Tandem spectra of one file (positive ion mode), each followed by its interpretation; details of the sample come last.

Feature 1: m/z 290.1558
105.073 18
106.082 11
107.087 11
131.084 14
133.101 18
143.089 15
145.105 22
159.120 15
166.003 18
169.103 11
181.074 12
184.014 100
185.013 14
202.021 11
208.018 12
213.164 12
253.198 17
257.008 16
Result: Fragments with one fitting formula: 107.087 C8H11+. It comes off at 232 s.

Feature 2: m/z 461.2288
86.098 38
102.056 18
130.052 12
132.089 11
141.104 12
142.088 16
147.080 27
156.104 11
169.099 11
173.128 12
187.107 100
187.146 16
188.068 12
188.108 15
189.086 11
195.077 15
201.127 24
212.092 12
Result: Fragments with one fitting formula: 141.104 C7H13N2O+, 102.056 C4H8NO2+, 86.098 C5H12N+. Often a marker: 86.098 (leucine or isoleucine immonium); isomers are possible. It comes off at 193 s.

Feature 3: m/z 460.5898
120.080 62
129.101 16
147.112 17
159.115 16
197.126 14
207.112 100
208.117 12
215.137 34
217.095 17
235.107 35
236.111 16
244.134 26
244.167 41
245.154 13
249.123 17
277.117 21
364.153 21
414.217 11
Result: Fragments with one fitting formula: 147.112 C6H15N2O2+. It comes off at 316 s.

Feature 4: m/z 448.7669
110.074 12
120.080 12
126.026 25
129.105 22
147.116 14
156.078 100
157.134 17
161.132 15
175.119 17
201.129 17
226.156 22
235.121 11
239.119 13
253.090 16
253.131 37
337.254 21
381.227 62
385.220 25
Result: No confident match or formula. It comes off at 248 s.

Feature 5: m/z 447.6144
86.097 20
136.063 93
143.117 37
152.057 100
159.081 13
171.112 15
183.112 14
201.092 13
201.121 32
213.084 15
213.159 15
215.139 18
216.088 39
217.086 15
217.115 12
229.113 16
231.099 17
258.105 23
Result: Fragments with one fitting formula: 86.097 C5H12N+. Often a marker: 86.097 (leucine or isoleucine immonium); isomers are possible. It comes off at 152 s.

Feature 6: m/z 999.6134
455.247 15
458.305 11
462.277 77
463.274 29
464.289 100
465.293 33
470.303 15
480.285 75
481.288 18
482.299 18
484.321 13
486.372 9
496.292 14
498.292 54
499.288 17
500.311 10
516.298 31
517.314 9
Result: Best ion formula, uncertain: C52H91N2O12S2+. (p = 0.56). It comes off at 255 s.
Annotated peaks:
486.372: C34H48NO+

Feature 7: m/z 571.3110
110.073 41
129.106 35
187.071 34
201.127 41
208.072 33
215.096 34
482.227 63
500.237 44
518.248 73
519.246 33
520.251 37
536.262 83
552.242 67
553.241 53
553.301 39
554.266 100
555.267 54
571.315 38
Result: Precursor loses H2O to 553.301. It comes off at 228 s.

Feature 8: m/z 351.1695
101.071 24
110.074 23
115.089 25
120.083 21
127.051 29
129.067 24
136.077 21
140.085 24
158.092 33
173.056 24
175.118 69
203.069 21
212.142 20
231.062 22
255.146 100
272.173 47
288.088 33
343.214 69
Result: Fragments with one fitting formula: 115.089 C5H11N2O+, 101.071 C4H9N2O+. It comes off at 224 s.

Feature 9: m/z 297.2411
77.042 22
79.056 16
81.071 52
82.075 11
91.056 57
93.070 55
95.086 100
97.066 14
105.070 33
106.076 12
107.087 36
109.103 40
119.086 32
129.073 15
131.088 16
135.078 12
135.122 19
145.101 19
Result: Best ion formula, uncertain: C18H33O3+. This scan alone may not settle the call. (p = 0.84). It comes off at 348 s.
Annotated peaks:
145.101: C11H13+
119.086: C9H11+
109.103: C8H13+
107.087: C8H11+
105.070: C8H9+
97.066: C6H9O+
95.086: C7H11+
93.070: C7H9+
91.056: C7H7+
81.071: C6H9+
79.056: C6H7+

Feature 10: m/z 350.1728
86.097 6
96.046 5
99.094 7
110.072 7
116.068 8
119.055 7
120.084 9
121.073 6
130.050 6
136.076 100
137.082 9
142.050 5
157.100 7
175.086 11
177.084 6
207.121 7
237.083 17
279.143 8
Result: Fragments with one fitting formula: 99.094 C5H11N2+, 86.097 C5H12N+. It comes off at 189 s.

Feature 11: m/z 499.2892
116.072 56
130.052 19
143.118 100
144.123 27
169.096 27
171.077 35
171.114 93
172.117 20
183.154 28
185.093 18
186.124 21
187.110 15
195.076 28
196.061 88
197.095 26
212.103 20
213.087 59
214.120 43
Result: Fragments with one fitting formula: 116.072 C5H10NO2+. It comes off at 171 s.

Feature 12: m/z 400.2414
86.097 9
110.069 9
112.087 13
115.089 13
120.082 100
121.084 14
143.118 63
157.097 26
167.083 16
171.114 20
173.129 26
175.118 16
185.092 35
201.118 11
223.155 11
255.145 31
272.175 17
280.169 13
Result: Fragments with one fitting formula: 115.089 C5H11N2O+, 86.097 C5H12N+. It comes off at 284 s.

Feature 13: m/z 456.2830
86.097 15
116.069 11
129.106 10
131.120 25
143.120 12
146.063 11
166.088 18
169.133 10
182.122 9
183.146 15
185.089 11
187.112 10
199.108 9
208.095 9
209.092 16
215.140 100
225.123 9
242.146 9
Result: Fragments with one fitting formula: 143.120 C7H15N2O+, 86.097 C5H12N+. Often a marker: 86.097 (leucine or isoleucine immonium); isomers are possible. It comes off at 176 s.

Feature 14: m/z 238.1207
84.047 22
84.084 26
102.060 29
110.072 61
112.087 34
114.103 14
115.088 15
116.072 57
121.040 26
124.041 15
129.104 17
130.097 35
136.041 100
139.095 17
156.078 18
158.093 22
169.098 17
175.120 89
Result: Fragments with one fitting formula: 129.104 C6H13N2O+, 116.072 C5H10NO2+, 115.088 C5H11N2O+. It comes off at 219 s.

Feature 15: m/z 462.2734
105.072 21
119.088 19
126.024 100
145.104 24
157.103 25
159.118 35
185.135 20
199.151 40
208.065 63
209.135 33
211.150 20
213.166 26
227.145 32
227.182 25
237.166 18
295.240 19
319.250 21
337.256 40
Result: Best ion formula, uncertain: C26H40NO4S+. (p = 0.64). It comes off at 256 s.
Annotated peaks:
319.250: C21H35S+
295.240: C22H31+
211.150: C16H19+
208.065: C7H14NO4S+
199.151: C12H23S+
159.118: C12H15+
157.103: C12H13+
145.104: C8H17S+
126.024: C2H8NO3S+
119.088: C6H15S+

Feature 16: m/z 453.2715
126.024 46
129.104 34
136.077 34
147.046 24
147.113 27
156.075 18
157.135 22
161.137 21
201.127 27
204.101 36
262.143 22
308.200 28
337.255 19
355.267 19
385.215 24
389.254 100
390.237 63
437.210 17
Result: Precursor loses CH2O2 + H2O to 389.254. It comes off at 248 s.

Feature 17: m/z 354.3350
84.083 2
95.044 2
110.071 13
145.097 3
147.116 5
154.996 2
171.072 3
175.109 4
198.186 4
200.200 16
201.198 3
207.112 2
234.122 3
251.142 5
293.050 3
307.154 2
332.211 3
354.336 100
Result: Best ion formula, uncertain: C22H44NO2+. This scan alone may not settle the call. It comes off at 318 s.

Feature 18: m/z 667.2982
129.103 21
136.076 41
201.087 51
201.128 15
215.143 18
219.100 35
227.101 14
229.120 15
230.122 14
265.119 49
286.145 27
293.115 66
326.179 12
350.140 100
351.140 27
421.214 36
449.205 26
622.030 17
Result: Likely formula C29H42N6O12 ([M+H]+, ion C29H43N6O12+). This scan alone may not settle the call. (p = 0.81). It comes off at 181 s.
Annotated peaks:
286.145: C17H20NO3+
215.143: C15H19O+
201.128: C14H17O+
136.076: C8H10NO+
129.103: C6H13N2O+
Structure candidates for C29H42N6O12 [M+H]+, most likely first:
13% CC(NC(=O)C(CCC(=O)O)NC(=O)C(NC(=O)CNC(=O)C(CCC(=O)O)NC(=O)C(N)Cc1ccc(O)cc1)C(C)C)C(=O)O (in silico)
87% other

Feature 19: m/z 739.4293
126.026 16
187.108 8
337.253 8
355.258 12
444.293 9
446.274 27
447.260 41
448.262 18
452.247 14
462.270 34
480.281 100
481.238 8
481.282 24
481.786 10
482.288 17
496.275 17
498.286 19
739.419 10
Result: No confident match or formula. It comes off at 247 s.

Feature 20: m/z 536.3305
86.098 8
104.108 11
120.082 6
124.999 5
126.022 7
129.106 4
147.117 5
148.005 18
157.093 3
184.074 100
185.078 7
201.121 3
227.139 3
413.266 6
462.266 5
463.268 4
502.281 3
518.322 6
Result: Best ion formula, uncertain: C26H51NO8P+. This scan alone may not settle the call. (p = 0.73). It comes off at 326 s.
Annotated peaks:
518.322: C26H49NO7P+
462.266: C22H41NO7P+
413.266: C19H42O7P+
184.074: C5H15NO4P+
147.117: C11H15+
124.999: C2H6O4P+
120.082: C8H10N+
104.108: C5H14NO+
86.098: C5H12N+

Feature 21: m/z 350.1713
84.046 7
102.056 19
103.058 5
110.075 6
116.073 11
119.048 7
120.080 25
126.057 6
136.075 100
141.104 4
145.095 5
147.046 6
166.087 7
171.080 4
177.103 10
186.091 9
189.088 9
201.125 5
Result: Likely formula C17H23N3O5 ([M+H]+, ion C17H24N3O5+). This scan alone may not settle the call. (p = 0.80). It comes off at 155 s.
Annotated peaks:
201.125: C9H17N2O3+
189.088: C7H13N2O4+
186.091: C12H12NO+
177.103: C10H13N2O+
171.080: C12H11O+
166.087: C9H12NO2+
147.046: C9H7O2+
141.104: C7H13N2O+
136.075: C8H10NO+
126.057: C6H8NO2+
120.080: C8H10N+
119.048: C8H7O+
116.073: C5H10NO2+
102.056: C4H8NO2+
84.046: C4H6NO+
Structure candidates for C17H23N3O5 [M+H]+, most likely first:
19% Ala-Tyr-Pro, CC(N)C(=O)NC(Cc1ccc(O)cc1)C(=O)N1CCCC1C(=O)O
10% Tyr-Ala-Pro, CC(NC(=O)C(N)Cc1ccc(O)cc1)C(=O)N1CCCC1C(=O)O
71% other

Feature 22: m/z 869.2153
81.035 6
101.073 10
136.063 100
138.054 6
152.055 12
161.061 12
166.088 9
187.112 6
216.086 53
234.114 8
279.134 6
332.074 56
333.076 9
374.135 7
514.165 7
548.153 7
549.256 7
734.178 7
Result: Fragments with one fitting formula: 101.073 C4H9N2O+, 81.035 C5H5O+. It comes off at 157 s.

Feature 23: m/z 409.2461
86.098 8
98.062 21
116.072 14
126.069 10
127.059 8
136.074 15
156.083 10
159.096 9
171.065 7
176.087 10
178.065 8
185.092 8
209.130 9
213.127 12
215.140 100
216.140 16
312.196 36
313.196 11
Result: Fragments with one fitting formula: 116.072 C5H10NO2+, 86.098 C5H12N+. It comes off at 195 s.

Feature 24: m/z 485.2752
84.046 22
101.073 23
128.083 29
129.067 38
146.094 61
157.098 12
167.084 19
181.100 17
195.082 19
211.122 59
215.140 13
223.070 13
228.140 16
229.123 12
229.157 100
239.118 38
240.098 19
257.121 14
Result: Fragments with one fitting formula: 101.073 C4H9N2O+, 84.046 C4H6NO+. Often a marker: 84.046 (glutamate or glutamine fragment); isomers are possible. It comes off at 192 s.

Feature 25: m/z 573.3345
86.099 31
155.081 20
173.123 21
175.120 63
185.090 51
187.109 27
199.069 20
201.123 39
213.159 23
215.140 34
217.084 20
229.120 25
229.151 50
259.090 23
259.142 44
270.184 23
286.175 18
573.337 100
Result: Fragments with one fitting formula: 86.099 C5H12N+. Often a marker: 86.099 (leucine or isoleucine immonium); isomers are possible. It comes off at 182 s.

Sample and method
Organism: Mus musculus
Mass spectrometer: maXis
Study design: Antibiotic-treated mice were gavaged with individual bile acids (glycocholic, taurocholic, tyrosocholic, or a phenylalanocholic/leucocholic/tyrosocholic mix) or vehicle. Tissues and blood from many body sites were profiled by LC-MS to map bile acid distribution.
Sample: extract: methanol-water (7:3); material: jejunum; background: antibiotic treated (ampicillin, vancomycin, neomycin, metronidazole); treatment: vehicle gavage; method: C18 reverse phase, ESI positive, maXis Impact HD; health: healthy
Study: Antibiotic Mice All Tissue
Accession: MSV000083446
